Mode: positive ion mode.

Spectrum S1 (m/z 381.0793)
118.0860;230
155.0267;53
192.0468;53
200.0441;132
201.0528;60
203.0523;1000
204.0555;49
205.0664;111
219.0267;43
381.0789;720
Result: Ion formula probably C15H18NaO10+. A better scan would help confirm this. tR 16 s.

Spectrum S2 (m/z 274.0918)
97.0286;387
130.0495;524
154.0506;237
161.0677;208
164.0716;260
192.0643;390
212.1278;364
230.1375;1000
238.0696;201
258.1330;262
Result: Neutral losses: 2 H2O to 238.0696. Composition C11H16NO7+; not identified further. A better scan would help confirm this. tR 21 s.
Structure candidates for C11H17NO8 [M+H-H2O]+, most likely first: O=C(O)C1CCC(=O)N1CC1(O)OCC(O)C(O)C1O 0.07; N-Fructosyl pyroglutamate, O=C(O)C1CCC(=O)N1CC1(O)OC(CO)C(O)C1O 0.07; other 0.86

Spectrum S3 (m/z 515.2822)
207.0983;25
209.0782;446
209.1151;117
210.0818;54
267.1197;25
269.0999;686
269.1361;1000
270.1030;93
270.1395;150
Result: Fragments: 269.1361 C12H22NaO5+, 269.0999 C11H18NaO6+, 209.1151 C10H18NaO3+, 209.0782 C9H14NaO4+. Ion formula probably C24H44NaO10+. tR 218 s.

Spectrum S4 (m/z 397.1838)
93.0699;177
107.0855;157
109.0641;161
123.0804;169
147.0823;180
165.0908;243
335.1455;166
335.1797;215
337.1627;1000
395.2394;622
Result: Neutral losses: C2H4O2 to 337.1627. Low-mass fragments fit 107.0855 C8H11+, 93.0699 C7H9+. No confident formula. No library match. tR 267 s.

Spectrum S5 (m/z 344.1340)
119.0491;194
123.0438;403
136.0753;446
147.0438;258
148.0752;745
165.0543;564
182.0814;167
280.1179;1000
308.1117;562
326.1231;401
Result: Neutral losses: H2O to 326.1231, 2 H2O to 308.1117, CH2O2 + H2O to 280.1179, C6H10O5 to 182.0814. Fragments: 308.1117 C15H18NO6+, 280.1179 C14H18NO5+, 165.0543 C9H9O3+, 148.0752 C9H10NO+. [M+H]+ of C15H21NO8; probably N-Fructosyl tyrosine, O=C(O)C(Cc1ccc(O)cc1)NCC1(O)OC(CO)C(O)C1O or a near isomer. Likely class: Carboxylic acids and derivatives. tR 21 s.
Structure candidates for C15H21NO8 [M+H]+, most likely first: N-(1-deoxy-fructopyranos-1-yl)-tyrosine betaine, O=C(O)C(Cc1ccc(O)cc1)NCC1(O)OCC(O)C(O)C1O 0.16; N-Fructosyl tyrosine, O=C(O)C(Cc1ccc(O)cc1)NCC1(O)OC(CO)C(O)C1O 0.16; O=C(O)C(Cc1ccc(O)cc1)NCC(=O)C(O)C(O)C(O)CO 0.04; other 0.64

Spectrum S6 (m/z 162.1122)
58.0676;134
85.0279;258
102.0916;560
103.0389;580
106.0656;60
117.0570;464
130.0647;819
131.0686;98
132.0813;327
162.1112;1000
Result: Neutral losses: C3H9N to 103.0389, C2H4O2 to 102.0916. Composition C7H16NO3+; not identified further. A better scan would help confirm this. tR 17 s.

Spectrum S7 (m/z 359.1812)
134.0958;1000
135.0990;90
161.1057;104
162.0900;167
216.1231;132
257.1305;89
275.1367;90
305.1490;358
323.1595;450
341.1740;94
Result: Neutral losses: 2 H2O to 323.1595, 3 H2O to 305.1490. Ion C16H27N2O7+, likely [M+H]+ of C16H26N2O7; structure open. tR 34 s.
Structure candidates for C16H26N2O7 [M+H]+, most likely first: O=Cc1ccc(CO)n1CCCCNCC(=O)C(O)C(O)C(O)CO (in silico) 0.15; other 0.85

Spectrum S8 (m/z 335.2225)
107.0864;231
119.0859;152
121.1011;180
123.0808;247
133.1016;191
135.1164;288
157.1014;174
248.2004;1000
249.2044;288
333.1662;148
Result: Fragment formulas: 157.1014 C12H13+, 119.0859 C9H11+. Ion C20H31O4+, likely [M+H]+ of C20H30O4; structure open. tR 279 s.

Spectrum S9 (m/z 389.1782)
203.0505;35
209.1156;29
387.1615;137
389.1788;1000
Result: Neutral losses: C6H12O6 to 209.1156. Ion formula probably C16H30NaO9+. tR 167 s.

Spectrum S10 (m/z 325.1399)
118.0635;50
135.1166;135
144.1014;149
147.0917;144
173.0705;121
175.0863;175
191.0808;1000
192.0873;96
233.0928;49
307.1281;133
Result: Neutral losses: H2O to 307.1281. Fragments: 191.0808 C10H11N2O2+, 175.0863 C10H11N2O+, 147.0917 C9H11N2+, 144.1014 C7H14NO2+. Likely Quinoxalinedione + 2Methyl +, Cc1cc2[nH]c(=O)c(=O)n(CC(O)C(O)C(O)CO)c2cc1C (C15H20N2O6, [M+H]+). Likely class: Diazanaphthalenes. tR 194 s.
Structure candidates for C15H20N2O6 [M+H]+, most likely first: Quinoxalinedione + 2Methyl +, Cc1cc2[nH]c(=O)c(=O)n(CC(O)C(O)C(O)CO)c2cc1C 0.77; Cc1cc2[nH]c(=O)c(=O)[nH]c2c(CC(O)C(O)C(O)CO)c1C 0.05; other 0.18

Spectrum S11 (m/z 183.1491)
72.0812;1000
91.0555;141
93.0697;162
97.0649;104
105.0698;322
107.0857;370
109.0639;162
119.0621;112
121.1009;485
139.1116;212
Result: Peaks explained: 139.1116 C9H15O+, 109.0639 C7H9O+, 107.0857 C8H11+, 105.0698 C8H9+, 93.0697 C7H9+, 72.0812 C4H10N+. Ion formula probably C10H19N2O+. tR 246 s.

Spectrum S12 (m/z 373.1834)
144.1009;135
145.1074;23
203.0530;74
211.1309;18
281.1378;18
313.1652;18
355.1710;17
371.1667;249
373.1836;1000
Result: Low-mass fragments fit 145.1074 C5H13N4O+. Tentative formulas, best first: C14H25N6O6+ (93% of fragment height). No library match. tR 186 s.

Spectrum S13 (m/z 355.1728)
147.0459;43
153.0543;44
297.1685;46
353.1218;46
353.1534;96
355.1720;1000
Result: Composition C16H28NaO7+; not identified further. A better scan would help confirm this. tR 216 s.

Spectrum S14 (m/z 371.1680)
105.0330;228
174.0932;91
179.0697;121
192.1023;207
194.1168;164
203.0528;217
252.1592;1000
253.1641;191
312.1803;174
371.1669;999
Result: Ion formula probably C16H28NaO8+. A better scan would help confirm this. tR 194 s.

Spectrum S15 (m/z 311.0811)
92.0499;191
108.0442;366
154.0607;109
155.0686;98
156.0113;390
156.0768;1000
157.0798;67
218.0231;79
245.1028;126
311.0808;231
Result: Main product ions: 245.1028 C12H13N4O2+, 156.0768 C6H10N3O2+, 156.0113 C6H6NO2S+, 154.0607 C6H8N3O2+, 108.0442 C6H6NO+, 92.0499 C6H6N+. Likely Sulfadimethoxine, COc1cc(NS(=O)(=O)c2ccc(N)cc2)nc(OC)n1 (C12H14N4O4S, [M+H]+). Likely class: Benzene and substituted derivatives. tR 261 s.
Structure candidates for C12H14N4O4S [M+H]+, most likely first: Sulfadimethoxine, COc1cc(NS(=O)(=O)c2ccc(N)cc2)nc(OC)n1 0.79; sulphamoprine, COc1cc(OC)nc(NS(=O)(=O)c2ccc(N)cc2)n1 0.09; Sulfadoxine, COc1ncnc(NS(=O)(=O)c2ccc(N)cc2)c1OC 0.05; other 0.07

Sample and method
Source given for the study: food metagenome
MS platform: maXis
Extract: ethanol
Method: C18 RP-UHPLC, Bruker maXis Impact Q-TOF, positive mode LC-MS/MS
Material: food and beverage
Data set: Global Foodomics dataset 3500
Accession: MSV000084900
